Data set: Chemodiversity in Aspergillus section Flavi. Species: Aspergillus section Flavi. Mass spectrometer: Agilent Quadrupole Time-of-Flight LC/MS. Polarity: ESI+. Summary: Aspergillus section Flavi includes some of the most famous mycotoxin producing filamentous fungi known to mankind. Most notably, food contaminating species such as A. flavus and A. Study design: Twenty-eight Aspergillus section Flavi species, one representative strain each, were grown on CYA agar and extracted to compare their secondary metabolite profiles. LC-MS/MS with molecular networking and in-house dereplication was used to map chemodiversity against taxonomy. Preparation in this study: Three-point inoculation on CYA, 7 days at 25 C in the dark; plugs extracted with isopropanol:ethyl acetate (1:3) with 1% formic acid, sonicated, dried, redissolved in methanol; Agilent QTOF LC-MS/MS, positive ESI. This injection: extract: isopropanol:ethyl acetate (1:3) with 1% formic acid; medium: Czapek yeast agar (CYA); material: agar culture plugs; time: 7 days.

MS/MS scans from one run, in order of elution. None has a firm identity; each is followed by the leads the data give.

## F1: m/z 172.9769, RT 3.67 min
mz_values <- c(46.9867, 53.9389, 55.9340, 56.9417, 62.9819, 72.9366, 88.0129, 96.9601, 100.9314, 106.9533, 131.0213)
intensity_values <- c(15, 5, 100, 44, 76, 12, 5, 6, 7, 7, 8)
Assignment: Reads as inorganic or metal-containing ion. (p = 0.80)

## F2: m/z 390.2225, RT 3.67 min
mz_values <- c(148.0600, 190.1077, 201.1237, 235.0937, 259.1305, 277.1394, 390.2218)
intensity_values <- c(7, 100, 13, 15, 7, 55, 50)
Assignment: Formula candidates: C17H32N3O7+ 0.64. If right, neutral C17H31N3O7, [M+H]+. If C17H32N3O7+: main product ions: 277.1394 C11H21N2O6+, 201.1237 C9H17N2O3+, 190.1077 C8H16NO4+, 148.0600 C5H10NO4+.

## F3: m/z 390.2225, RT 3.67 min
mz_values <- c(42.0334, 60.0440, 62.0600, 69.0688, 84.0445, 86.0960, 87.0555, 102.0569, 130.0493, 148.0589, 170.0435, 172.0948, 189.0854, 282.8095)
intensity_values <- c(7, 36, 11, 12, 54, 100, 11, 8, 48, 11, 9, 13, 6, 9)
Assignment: Ion formula probably C17H32N3O7+. (p = 0.54).
Assigned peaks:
170.0435: C7H8NO4+
130.0493: C5H8NO3+
87.0555: C3H7N2O+
86.0960: C5H12N+
84.0445: C4H6NO+
69.0688: C5H9+
62.0600: C2H8NO+
60.0440: C2H6NO+
42.0334: C2H4N+

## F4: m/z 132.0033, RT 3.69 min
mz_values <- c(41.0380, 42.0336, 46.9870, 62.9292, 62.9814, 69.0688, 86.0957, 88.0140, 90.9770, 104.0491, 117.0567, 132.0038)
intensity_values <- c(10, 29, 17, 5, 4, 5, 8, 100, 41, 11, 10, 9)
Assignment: Reads as salt cluster ion (C3H4NO2Na2+). A better scan would help confirm this. (p = 0.95)

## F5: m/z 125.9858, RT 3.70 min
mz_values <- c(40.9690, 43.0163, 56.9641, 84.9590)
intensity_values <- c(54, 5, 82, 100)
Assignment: Reads as inorganic or metal-containing ion. (p = 0.80)

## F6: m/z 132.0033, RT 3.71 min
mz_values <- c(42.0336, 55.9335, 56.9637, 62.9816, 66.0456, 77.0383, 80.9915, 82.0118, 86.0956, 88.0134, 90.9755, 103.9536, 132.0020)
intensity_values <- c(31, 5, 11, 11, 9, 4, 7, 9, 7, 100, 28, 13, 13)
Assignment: Reads as inorganic or metal-containing ion. A better scan would help confirm this. (p = 0.78)

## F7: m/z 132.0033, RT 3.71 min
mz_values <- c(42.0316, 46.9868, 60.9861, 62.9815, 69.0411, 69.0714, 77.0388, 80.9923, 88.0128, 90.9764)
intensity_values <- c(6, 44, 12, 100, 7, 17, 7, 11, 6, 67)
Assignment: Reads as inorganic or metal-containing ion. (p = 0.80)

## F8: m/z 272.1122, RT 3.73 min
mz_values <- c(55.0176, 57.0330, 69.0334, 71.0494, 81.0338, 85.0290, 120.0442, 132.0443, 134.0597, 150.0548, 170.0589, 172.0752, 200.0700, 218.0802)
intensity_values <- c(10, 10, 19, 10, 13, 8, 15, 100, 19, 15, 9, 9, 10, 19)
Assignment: Likely O=C(O)c1ccccc1NCC(O)C(O)C(O)CO (C12H17NO6, [M+H]+). Class: Benzene and substituted derivatives. (p = 0.71).
Assigned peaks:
218.0802: C12H12NO3+ (loss of 3 H2O)
200.0700: C12H10NO2+ (loss of H8O4)
172.0752: C11H10NO+
170.0589: C11H8NO+
150.0548: C8H8NO2+
134.0597: C8H8NO+
132.0443: C8H6NO+
120.0442: C7H6NO+
85.0290: C4H5O2+
81.0338: C5H5O+
71.0494: C4H7O+
69.0334: C4H5O+
57.0330: C3H5O+
55.0176: C3H3O+
Possible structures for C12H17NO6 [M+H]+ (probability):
71% O=C(O)c1ccccc1NCC(O)C(O)C(O)CO
29% not listed

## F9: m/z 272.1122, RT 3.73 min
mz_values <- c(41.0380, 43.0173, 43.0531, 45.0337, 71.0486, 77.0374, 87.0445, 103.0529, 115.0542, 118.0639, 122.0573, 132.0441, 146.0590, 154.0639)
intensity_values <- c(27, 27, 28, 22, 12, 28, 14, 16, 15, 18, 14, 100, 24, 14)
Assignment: [M+H]+ of C12H17NO6; best candidate, uncertain: O=C(O)c1ccccc1NCC(O)C(O)C(O)CO. Class: Benzene and substituted derivatives. (p = 0.67).
Assigned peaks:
154.0639: C11H8N+
146.0590: C9H8NO+
132.0441: C8H6NO+
118.0639: C8H8N+
115.0542: C9H7+
87.0445: C4H7O2+
77.0374: C6H5+
71.0486: C4H7O+
45.0337: C2H5O+
43.0173: C2H3O+
41.0380: C3H5+
Possible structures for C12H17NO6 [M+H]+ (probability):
67% O=C(O)c1ccccc1NCC(O)C(O)C(O)CO
33% not listed

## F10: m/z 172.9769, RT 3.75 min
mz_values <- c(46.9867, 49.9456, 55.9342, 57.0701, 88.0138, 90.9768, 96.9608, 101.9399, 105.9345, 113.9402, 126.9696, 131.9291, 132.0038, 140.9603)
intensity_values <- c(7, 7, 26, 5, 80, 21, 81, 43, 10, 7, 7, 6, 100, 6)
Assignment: Reads as inorganic or metal-containing ion. (p = 0.80)

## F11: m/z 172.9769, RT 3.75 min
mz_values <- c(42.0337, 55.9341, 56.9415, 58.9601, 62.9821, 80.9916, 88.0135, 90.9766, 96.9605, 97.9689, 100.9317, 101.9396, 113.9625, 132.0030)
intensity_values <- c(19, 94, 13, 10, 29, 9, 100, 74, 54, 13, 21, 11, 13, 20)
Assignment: Reads as inorganic or metal-containing ion. (p = 0.80)

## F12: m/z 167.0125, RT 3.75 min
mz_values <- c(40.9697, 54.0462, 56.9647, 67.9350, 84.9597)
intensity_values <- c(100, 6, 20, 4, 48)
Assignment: Reads as inorganic or metal-containing ion. (p = 0.80)

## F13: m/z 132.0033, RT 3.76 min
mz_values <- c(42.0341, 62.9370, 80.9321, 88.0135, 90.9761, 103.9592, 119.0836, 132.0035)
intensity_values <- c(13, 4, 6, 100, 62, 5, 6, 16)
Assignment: Reads as salt cluster ion (C3H4NO2Na2+). A better scan would help confirm this. (p = 0.95)

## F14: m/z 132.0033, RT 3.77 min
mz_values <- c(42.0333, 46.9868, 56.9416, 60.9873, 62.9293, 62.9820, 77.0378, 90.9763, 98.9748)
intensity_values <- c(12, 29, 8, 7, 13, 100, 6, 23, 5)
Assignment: Reads as inorganic or metal-containing ion. (p = 0.80)

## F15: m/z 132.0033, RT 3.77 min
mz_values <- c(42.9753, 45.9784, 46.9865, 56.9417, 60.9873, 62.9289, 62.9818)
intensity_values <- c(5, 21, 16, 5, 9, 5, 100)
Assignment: Reads as inorganic or metal-containing ion. (p = 0.80)

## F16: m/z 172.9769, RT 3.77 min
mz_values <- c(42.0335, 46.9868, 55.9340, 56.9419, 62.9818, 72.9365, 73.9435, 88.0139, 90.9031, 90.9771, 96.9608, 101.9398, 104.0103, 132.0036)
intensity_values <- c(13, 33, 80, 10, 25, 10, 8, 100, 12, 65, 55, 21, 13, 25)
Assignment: Reads as inorganic or metal-containing ion. (p = 0.80)

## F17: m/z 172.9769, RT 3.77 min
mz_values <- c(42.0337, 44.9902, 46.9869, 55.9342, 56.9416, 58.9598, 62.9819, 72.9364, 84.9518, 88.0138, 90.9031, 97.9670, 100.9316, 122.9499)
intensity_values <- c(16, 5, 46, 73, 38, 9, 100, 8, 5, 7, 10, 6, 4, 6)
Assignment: Reads as inorganic or metal-containing ion. (p = 0.80)

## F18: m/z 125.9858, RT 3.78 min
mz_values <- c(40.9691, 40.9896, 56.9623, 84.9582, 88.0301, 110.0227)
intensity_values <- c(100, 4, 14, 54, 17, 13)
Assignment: Reads as inorganic or metal-containing ion. (p = 0.80)

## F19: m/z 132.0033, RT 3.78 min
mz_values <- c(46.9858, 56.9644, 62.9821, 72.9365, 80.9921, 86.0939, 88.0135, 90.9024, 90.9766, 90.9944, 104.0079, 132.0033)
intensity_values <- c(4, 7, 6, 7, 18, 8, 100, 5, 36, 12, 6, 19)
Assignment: Reads as salt cluster ion (C3H4NO2Na2+). A better scan would help confirm this. (p = 0.95)

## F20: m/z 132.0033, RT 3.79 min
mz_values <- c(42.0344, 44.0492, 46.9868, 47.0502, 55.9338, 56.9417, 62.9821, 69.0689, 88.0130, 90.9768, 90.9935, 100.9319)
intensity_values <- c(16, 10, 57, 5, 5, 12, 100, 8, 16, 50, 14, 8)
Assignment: Reads as inorganic or metal-containing ion. (p = 0.80)

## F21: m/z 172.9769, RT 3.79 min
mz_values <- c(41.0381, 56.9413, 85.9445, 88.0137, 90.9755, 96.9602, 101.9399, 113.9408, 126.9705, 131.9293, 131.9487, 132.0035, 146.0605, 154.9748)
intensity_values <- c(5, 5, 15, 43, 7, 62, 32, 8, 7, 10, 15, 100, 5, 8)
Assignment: Reads as inorganic or metal-containing ion. (p = 0.80)

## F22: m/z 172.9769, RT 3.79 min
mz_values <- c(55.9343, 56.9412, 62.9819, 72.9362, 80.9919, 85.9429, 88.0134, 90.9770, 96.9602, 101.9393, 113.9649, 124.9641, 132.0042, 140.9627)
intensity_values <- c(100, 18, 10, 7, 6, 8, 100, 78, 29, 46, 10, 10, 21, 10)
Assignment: Reads as inorganic or metal-containing ion. (p = 0.80)

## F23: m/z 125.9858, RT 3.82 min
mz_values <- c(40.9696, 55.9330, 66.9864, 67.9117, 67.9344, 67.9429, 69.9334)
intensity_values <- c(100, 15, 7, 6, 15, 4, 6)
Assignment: Reads as inorganic or metal-containing ion. (p = 0.80)

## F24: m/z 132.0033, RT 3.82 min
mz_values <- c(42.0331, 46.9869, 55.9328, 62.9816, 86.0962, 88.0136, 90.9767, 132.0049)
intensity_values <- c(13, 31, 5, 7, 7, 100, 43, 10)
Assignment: Reads as salt cluster ion (C3H4NO2Na2+). A better scan would help confirm this. (p = 0.95)

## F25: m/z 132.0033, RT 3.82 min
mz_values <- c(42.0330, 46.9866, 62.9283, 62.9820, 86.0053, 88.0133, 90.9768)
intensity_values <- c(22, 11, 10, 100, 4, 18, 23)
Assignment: Reads as inorganic or metal-containing ion. (p = 0.80)

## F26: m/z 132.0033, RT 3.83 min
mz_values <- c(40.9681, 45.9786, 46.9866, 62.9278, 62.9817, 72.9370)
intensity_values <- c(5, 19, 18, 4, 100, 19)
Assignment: Reads as inorganic or metal-containing ion. (p = 0.80)

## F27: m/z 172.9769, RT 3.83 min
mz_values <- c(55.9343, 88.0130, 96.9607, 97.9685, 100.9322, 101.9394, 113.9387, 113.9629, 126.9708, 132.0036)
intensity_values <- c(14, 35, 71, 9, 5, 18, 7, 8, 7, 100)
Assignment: Reads as inorganic or metal-containing ion. (p = 0.80)

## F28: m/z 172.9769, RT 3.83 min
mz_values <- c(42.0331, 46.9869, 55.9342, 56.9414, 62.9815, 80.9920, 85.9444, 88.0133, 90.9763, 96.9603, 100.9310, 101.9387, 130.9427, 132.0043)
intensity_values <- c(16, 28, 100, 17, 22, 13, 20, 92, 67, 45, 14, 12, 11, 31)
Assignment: Reads as inorganic or metal-containing ion. (p = 0.80)

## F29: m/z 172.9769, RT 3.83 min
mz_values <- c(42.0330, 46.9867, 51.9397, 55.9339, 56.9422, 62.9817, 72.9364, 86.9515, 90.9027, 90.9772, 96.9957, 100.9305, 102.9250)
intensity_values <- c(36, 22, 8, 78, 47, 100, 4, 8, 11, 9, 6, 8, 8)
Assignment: Reads as inorganic or metal-containing ion. (p = 0.80)
